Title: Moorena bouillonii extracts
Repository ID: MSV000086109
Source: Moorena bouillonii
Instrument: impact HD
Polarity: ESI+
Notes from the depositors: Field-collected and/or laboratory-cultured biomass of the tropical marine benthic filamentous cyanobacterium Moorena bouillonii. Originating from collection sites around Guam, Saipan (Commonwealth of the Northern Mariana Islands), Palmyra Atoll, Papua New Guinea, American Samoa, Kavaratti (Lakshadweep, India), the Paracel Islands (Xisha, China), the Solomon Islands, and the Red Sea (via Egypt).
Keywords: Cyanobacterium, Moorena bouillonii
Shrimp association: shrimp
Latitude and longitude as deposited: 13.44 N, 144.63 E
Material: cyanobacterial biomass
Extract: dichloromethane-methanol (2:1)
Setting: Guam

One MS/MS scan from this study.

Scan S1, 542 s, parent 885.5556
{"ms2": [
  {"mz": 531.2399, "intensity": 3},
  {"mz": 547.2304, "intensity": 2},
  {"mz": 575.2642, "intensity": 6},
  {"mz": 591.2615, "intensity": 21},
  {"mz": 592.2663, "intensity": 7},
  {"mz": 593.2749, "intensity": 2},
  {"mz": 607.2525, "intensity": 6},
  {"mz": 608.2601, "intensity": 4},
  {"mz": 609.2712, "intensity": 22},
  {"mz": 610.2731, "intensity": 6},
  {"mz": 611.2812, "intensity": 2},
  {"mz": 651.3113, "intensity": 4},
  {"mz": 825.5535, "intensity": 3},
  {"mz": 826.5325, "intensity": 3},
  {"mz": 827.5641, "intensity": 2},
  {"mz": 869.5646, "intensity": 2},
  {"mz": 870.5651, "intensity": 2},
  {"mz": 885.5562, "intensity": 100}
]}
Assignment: C55H73N4O6+; most likely C55H72N4O6 as [M+H]+. No structure assigned. A better scan would help confirm this.
Fragment ions: 885.5562 C55H73N4O6+ (precursor); 611.2812 C41H39O5+; 609.2712 C35H37N4O6+; 593.2749 C35H37N4O5+; 575.2642 C35H35N4O4+; 531.2399 C33H31N4O3+
Candidates for C55H72N4O6 [M+H]+, with the chance of each: C=CC1=C(C)C2=NC1=CC1=NC(=C(CC)C1=CO)C=c1[nH]c3c(c1C)C(=O)C(C(=O)OC)C=3C1=NC(=C2)C(C)C1CCC(=O)OCC=C(C)CCCC(C)CCCC(C)CCCC(C)C 30%; C=CC1=C(C)C2=NC1=CC1=NC(=CC3=NC4=C(C5=NC(=C2)C(C)C5CCC(=O)OCC=C(C)CCCC(C)CCCC(C)CCCC(C)C)C(O)(C(=O)OC)C(=O)C4=C3C)C(CC)=C1C 5%; C=CC1=C2C=C3N=C(C=c4[nH]c5c(c4C)C(=O)C(C(=O)OC)C=5C4=NC(=CC(=N2)C1=CO)C(C)C4CCC(=O)OCC=C(C)CCCC(C)CCCC(C)CCCC(C)C)C(CC)=C3C 3%; other 62%
